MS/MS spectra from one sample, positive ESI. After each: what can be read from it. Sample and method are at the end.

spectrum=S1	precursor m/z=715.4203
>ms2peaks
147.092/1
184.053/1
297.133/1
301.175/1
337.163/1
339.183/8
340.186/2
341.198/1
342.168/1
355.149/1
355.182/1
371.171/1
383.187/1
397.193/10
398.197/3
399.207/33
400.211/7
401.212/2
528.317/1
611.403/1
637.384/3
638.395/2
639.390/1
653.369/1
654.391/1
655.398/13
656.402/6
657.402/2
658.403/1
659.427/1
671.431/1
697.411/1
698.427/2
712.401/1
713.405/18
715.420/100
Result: Best ion formula, uncertain: C42H60NaO8+. Another ion of the same compound would help confirm this. Observed at 6.7 min.

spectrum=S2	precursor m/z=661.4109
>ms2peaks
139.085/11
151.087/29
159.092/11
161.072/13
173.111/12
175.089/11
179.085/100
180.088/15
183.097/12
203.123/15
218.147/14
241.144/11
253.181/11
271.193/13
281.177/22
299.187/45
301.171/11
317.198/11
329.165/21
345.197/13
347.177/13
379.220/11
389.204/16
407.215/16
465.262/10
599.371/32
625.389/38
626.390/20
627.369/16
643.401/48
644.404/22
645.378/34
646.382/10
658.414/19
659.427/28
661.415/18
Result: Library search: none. Formula: undetermined. Mass differences fit 2 H2O to 625.389. Small ions: 159.092 C10H11N2+, 151.087 C8H11N2O+. Observed at 6.7 min.

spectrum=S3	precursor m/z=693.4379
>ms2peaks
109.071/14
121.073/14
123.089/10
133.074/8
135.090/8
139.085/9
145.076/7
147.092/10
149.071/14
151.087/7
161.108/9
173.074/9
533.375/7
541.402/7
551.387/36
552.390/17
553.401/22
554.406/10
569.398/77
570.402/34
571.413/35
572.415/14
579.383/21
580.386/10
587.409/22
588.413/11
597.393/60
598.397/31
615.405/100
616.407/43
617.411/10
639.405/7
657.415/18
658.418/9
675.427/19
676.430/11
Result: Best ion formula, uncertain: C42H61O8+. Observed at 6.7 min.
Assigned peaks: m/z 675.427 C42H59O7+ | m/z 657.415 C42H57O6+ | m/z 639.405 C42H55O5+ | m/z 615.405 C40H55O5+ | m/z 597.393 C40H53O4+ | m/z 587.409 C39H55O4+ | m/z 579.383 C40H51O3+ | m/z 571.413 C39H55O3+ | m/z 569.398 C39H53O3+ | m/z 551.387 C39H51O2+
Structure candidates for C42H60O8 [M+H]+, most likely first: CC(=O)OC1CC(C)=CCCC(C)CC(=O)CC23C(=O)OC(C1C(C)C)C2CC(C)=C1CCC2=CCCC(C)(OC2=O)C(O)CCC(C)=CC13 (0.22) | none of these (0.78)

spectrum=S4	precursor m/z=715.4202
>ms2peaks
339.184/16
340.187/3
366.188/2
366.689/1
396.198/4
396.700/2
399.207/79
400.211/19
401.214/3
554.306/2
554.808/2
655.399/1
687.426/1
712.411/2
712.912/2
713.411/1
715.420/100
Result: Best ion formula, uncertain: C42H60NaO8+. Another ion of the same compound would help confirm this. Observed at 6.7 min.

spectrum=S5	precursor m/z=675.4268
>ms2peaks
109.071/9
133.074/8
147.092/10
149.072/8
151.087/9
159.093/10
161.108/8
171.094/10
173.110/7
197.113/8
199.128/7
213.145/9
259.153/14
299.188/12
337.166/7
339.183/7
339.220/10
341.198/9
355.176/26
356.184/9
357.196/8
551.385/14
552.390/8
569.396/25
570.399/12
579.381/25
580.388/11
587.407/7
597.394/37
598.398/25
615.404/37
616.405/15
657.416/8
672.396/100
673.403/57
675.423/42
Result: Best ion formula, uncertain: C42H59O7+. Observed at 6.7 min.

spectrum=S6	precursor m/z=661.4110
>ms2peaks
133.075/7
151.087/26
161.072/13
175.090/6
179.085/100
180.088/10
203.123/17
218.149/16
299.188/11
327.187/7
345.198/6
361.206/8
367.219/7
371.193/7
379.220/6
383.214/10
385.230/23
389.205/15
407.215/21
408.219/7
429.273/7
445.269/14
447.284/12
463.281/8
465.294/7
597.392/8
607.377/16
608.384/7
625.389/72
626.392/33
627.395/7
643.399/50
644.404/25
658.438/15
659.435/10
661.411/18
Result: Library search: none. Formula: undetermined. Mass differences fit H2O to 643.399, 2 H2O to 625.389, 3 H2O to 607.377. Observed at 6.8 min.

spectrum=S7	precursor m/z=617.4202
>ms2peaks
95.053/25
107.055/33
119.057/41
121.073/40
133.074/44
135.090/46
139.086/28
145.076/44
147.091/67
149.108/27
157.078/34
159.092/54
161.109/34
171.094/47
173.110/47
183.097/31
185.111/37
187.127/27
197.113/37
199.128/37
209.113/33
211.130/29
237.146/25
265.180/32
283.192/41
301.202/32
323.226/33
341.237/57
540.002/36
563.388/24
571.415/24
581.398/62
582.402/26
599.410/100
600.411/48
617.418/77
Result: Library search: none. Formula: undetermined. Mass differences fit H2O to 599.410, 2 H2O to 581.398, CH2O2 to 571.415, 3 H2O to 563.388. Small ions: 147.091 C9H11N2+, 145.076 C9H9N2+. Observed at 6.8 min.

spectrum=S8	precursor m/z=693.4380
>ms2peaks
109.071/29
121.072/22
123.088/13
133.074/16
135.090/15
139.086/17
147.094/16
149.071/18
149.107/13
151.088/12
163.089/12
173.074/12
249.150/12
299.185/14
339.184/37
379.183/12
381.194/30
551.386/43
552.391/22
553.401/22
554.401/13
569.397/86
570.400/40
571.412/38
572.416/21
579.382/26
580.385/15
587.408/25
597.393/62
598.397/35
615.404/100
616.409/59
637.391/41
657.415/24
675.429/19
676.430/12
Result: Best ion formula, uncertain: C42H61O8+. Observed at 6.8 min.

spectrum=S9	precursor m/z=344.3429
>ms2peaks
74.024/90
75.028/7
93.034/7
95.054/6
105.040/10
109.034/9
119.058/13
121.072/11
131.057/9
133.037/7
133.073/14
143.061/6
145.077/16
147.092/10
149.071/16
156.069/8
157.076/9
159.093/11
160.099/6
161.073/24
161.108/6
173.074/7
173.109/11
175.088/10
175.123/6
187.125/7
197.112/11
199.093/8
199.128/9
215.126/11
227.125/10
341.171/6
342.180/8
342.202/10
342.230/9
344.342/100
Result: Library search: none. Formula: undetermined. Small ions: 74.024 C2H4NO2+. Observed at 6.8 min.

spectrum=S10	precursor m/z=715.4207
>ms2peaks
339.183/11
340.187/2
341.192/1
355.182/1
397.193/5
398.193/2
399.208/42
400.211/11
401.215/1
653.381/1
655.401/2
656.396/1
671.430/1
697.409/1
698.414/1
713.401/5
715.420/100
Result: Best ion formula, uncertain: C42H60NaO8+. Another ion of the same compound would help confirm this. Observed at 6.8 min.

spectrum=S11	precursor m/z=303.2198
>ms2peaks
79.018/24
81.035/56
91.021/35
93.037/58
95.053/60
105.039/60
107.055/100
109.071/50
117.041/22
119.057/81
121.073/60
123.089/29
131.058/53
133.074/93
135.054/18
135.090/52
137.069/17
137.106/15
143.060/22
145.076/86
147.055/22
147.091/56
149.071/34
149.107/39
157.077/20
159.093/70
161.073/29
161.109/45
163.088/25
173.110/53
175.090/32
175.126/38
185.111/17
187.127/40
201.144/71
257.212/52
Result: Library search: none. Formula: undetermined. Small ions: 79.018 C5H3O+. Observed at 6.8 min.

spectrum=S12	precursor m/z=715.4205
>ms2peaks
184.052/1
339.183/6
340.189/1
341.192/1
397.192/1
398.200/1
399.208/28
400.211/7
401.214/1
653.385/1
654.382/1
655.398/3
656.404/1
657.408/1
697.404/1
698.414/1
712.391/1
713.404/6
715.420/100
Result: Best ion formula, uncertain: C42H60NaO8+. Another ion of the same compound would help confirm this. Observed at 6.8 min.

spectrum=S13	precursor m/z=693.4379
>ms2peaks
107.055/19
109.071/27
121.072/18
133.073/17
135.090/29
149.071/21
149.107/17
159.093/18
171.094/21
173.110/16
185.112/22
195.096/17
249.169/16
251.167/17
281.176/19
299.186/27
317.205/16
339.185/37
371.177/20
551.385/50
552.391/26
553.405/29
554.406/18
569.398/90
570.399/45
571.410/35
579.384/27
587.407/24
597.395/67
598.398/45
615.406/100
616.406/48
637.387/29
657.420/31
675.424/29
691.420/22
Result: Best ion formula, uncertain: C42H61O8+. Observed at 6.8 min.

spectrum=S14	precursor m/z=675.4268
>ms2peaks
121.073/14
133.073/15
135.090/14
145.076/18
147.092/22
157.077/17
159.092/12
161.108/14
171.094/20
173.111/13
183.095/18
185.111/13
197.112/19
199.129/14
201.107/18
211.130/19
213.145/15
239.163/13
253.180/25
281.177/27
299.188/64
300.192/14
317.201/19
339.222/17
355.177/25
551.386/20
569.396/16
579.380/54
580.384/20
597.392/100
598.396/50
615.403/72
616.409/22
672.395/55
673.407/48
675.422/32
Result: Best ion formula, uncertain: C42H59O7+. A better scan would help confirm this. Observed at 6.9 min.

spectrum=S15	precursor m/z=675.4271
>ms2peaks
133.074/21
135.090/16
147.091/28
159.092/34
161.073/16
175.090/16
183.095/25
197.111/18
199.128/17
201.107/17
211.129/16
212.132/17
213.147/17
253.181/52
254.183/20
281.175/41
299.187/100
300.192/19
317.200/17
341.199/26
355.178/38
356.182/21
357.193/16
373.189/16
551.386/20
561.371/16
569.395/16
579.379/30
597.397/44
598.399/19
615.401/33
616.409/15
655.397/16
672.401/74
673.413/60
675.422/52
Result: Best ion formula, uncertain: C42H59O7+. A better scan would help confirm this. Observed at 6.9 min.

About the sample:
Organism: Sarcophyton glaucum
Mass spectrometer: maXis
Run details: genotype: clade F; material: soft coral tissue, dried; method: C18 reverse phase, ESI positive, maXis; extract: dichloromethane-methanol (1:1); latitude and longitude as deposited: 7.54 N, 134.47 E
Title: Sarcophyton coral samples from Palau
Repository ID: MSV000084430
